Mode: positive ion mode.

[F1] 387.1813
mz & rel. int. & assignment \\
299.2454 & 76 &  \\
216.0712 & 168 &  \\
145.1245 & 27 &  \\
121.0625 & 468 &  \\
119.0422 & 97 &  \\
111.0420 & 140 & C6H7O2+ \\
105.0697 & 999 & C8H9+ \\
103.0578 & 182 &  \\
79.0532 & 64 & C6H7+ \\
77.0370 & 323 & C6H5+ \\
69.0287 & 138 &  \\
-> [M+H]+ of C22H26O6; best candidate, uncertain: Cc1ccc(C2OC3COC(c4ccc(C)cc4)OC3C(C(O)CO)O2)cc1. It comes off at 1456 s.
Structure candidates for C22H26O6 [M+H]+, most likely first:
Cc1ccc(C2OC3COC(c4ccc(C)cc4)OC3C(C(O)CO)O2)cc1: 0.65
none of these: 0.35

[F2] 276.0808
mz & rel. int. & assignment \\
276.0803 & 818 & precursor \\
258.0560 & 132 &  \\
245.2022 & 29 &  \\
244.8743 & 22 &  \\
244.0562 & 999 & C12H10N3OS+ (loss of CH4O) \\
243.0520 & 83 &  \\
242.0400 & 65 & C12H8N3OS+ (loss of CH6O) \\
229.0308 & 142 &  \\
216.0298 & 102 &  \\
184.1982 & 71 &  \\
182.0726 & 51 &  \\
170.0764 & 105 &  \\
121.0974 & 40 &  \\
55.0518 & 56 &  \\
-> [M+H]+ of C13H13N3O2S; best candidate, uncertain: Collismycin A, COc1cc(-c2ccccn2)nc(C=NO)c1SC. It comes off at 1461 s.
Structure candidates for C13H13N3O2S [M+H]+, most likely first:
Collismycin A, COc1cc(-c2ccccn2)nc(C=NO)c1SC: 0.56
none of these: 0.44

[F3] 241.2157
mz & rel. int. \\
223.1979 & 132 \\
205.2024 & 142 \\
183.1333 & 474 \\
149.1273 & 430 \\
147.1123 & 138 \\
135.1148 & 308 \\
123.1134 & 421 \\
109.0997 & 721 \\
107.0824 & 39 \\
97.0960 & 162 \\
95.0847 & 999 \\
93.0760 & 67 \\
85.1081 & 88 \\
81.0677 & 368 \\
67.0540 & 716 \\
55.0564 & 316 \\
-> Best ion formula, uncertain: C15H29O2+. Another ion of the same compound would help confirm this. It comes off at 1453 s.

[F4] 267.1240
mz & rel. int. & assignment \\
203.1495 & 102 &  \\
121.0646 & 999 & C8H9O+ \\
111.0412 & 56 &  \\
93.0696 & 679 & C7H9+ \\
85.1020 & 438 & C6H13+ \\
85.0608 & 321 &  \\
69.0300 & 661 &  \\
-> Best ion formula, uncertain: C14H19O5+. It comes off at 1451 s.

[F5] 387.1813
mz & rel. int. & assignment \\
145.0993 & 75 & C11H13+ \\
141.0686 & 108 & C11H9+ \\
121.0645 & 457 & C8H9O+ \\
117.0577 & 161 &  \\
105.0695 & 999 & C8H9+ \\
93.0722 & 232 &  \\
91.0545 & 69 & C7H7+ \\
69.0314 & 47 &  \\
-> Ion C22H27O6+, likely [M+H]+ of C22H26O6; structure open. It comes off at 1455 s.
Structure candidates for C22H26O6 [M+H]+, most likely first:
Cc1ccc(C2OC3COC(c4ccc(C)cc4)OC3C(C(O)CO)O2)cc1: 0.51
Cc1ccc(C2OCC(C3OC(c4ccc(C)cc4)OC3C(O)CO)O2)cc1: 0.05
Cc1ccc(C2OCC(C(O)C(O)C3COC(c4ccc(C)cc4)O3)O2)cc1: 0.04
none of these: 0.40

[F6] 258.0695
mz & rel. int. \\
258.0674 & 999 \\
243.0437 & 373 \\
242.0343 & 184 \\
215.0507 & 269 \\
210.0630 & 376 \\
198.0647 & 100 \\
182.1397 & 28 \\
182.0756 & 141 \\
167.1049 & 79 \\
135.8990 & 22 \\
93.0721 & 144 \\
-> Best ion formula, uncertain: C13H12N3OS+. Another ion of the same compound would help confirm this. It comes off at 1461 s.

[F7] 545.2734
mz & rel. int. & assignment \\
285.2424 & 999 & C17H33O3+ \\
261.0335 & 32 &  \\
229.1436 & 32 &  \\
208.1235 & 67 &  \\
193.1934 & 21 &  \\
155.0032 & 29 &  \\
137.1314 & 123 & C10H17+ \\
123.1203 & 80 &  \\
111.1150 & 73 & C8H15+ \\
109.1012 & 319 & C8H13+ \\
98.9815 & 44 &  \\
97.0987 & 411 &  \\
86.0891 & 68 &  \\
85.1003 & 412 & C6H13+ \\
85.0659 & 28 &  \\
83.0839 & 79 & C6H11+ \\
81.0675 & 236 &  \\
71.0835 & 512 & C5H11+ \\
69.0688 & 280 & C5H9+ \\
57.0703 & 654 & C4H9+ \\
57.0343 & 136 & C3H5O+ \\
55.0533 & 108 & C4H7+ \\
-> A weak lead: LPI 14:0, C23H45O12P, [M+H]+. It comes off at 1453 s.

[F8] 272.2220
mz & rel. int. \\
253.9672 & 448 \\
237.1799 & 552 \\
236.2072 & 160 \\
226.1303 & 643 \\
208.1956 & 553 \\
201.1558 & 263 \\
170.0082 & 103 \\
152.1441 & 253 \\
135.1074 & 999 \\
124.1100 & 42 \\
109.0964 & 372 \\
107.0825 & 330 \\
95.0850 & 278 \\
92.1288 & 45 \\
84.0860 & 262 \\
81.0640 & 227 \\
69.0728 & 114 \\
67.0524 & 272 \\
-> Best ion formula, uncertain: C15H30NO3+. This scan alone may not settle the call. Some main peaks are unassigned, so the spectrum may be mixed. It comes off at 1456 s.

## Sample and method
Organism: Nocardia sp.
Mass spectrometer: 6530A Q-TOF LC/MS
Preparation in this study: Bacterial extracts at 300 ng/uL, 2 uL injection, reverse phase C18 LC, positive electrospray ionization on an Agilent 6530A Q-TOF.
Strain: CC227C
Latitude and longitude as deposited: 26.59 N, 102.03 W
Data set: Mexican Actinobacterial Isolates
Repository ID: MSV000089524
